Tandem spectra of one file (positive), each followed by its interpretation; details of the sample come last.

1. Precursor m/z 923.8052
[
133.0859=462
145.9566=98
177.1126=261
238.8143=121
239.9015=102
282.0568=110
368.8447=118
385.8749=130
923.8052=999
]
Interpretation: Ion formula probably C58H108NaO6+. tR 813 s. Energy setting: 35.

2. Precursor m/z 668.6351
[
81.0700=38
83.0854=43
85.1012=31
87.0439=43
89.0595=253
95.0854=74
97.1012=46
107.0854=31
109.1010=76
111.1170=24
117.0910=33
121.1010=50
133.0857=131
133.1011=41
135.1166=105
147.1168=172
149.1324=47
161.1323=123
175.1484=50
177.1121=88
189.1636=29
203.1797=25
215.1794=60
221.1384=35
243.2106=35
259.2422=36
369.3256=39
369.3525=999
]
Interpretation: A weak lead: CE 18:1, C45H78O2, [M+NH4]+. (p = 0.50) The spectrum may be mixed. tR 814 s. Energy setting: 35.
Annotated peaks: 369.3525 C27H45+; 215.1794 C16H23+; 175.1484 C13H19+; 161.1323 C12H17+; 149.1324 C11H17+; 147.1168 C11H15+; 135.1166 C10H15+; 121.1010 C9H13+; 109.1010 C8H13+; 97.1012 C7H13+; 95.0854 C7H11+; 87.0439 C4H7O2+; 83.0854 C6H11+

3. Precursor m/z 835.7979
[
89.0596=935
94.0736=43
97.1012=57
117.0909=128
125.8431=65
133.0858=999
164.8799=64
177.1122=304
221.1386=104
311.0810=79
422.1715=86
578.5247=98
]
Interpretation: Ion formula probably C53H104NO5+. tR 814 s. Energy setting: 35.

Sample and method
Source: Homo sapiens
MS platform: Obitrap ID-X Tribrid
Study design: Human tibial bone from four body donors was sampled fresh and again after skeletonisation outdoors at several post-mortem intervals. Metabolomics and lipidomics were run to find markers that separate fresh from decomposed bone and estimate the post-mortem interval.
Sample metadata: clinical group: deceased body donor; method: reversed-phase C18, positive ESI, lipidomics; time: 834 days post-mortem; decomposition stage: Skeletonised; material: tibial bone
Title: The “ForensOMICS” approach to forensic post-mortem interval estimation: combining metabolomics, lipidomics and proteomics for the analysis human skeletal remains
